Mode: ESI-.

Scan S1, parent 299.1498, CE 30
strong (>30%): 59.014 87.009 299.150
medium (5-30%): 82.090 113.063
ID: Ion formula C15H23O6-; adduct and structure open. A better scan would help confirm this. The spectrum may be mixed. It comes off at 12.9 min.
Assigned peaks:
- 59.014 = C2H3O2-
- 87.009 = C3H3O3-
- 299.150 = C15H23O6- precursor

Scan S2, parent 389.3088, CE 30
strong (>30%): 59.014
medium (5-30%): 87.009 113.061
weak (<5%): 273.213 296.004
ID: Tentative formulas, best first: C22H45O3S- (score 0.30, explains 79%). The spectrum may be mixed. It comes off at 12.9 min.

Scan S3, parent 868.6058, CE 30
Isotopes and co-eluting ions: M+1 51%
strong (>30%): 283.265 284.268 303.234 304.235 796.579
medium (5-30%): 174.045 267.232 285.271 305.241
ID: Ion formula C48H87NO10P-; adduct and structure open. It comes off at 12.9 min.

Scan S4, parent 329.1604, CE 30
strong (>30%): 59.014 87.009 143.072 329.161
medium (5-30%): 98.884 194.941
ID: Ion formula probably C16H25O7-. A better scan would help confirm this. The spectrum may be mixed. It comes off at 12.9 min.
Assigned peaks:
- 59.014 = C2H3O2-
- 87.009 = C3H3O3-
- 143.072 = C7H11O3-
- 329.161 = C16H25O7- precursor

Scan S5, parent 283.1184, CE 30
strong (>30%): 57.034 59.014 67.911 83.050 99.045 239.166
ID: Ion formula C14H19O6-; adduct and structure open. The spectrum may be mixed. It comes off at 12.9 min.
Assigned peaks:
- 57.034 = C3H5O-
- 59.014 = C2H3O2-
- 83.050 = C5H7O-
- 99.045 = C5H7O2-

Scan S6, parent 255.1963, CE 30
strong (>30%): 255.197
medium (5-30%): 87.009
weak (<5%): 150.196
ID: Ion formula C15H27O3-; adduct and structure open. A better scan would help confirm this. The spectrum may be mixed. It comes off at 12.9 min.
Assigned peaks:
- 87.009 = C3H3O3-
- 255.197 = C15H27O3- precursor

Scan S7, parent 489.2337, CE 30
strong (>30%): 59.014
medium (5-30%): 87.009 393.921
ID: Ion formula probably C23H37O11-. A better scan would help confirm this. The spectrum may be mixed. It comes off at 12.9 min.
Assigned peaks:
- 59.014 = C2H3O2-
- 87.009 = C3H3O3-

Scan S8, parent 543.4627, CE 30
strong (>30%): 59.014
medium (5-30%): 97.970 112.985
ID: Ion formula probably C32H63O6-. A better scan would help confirm this. The spectrum may be mixed. It comes off at 12.9 min.
Assigned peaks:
- 59.014 = C2H3O2-

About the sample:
Organism: Caenorhabditis elegans
Instrument: Thermo Orbitrap ID-X Tribrid
Preparation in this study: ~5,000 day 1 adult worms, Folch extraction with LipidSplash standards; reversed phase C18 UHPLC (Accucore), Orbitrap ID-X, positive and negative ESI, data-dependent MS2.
Method: negative mode lipidomics, C18
Genotype: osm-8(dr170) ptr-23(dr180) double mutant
Material: whole worms (day 1 adults)
Medium: NGM plates with OP50, 51 mM NaCl
Time: day 1 adult
Data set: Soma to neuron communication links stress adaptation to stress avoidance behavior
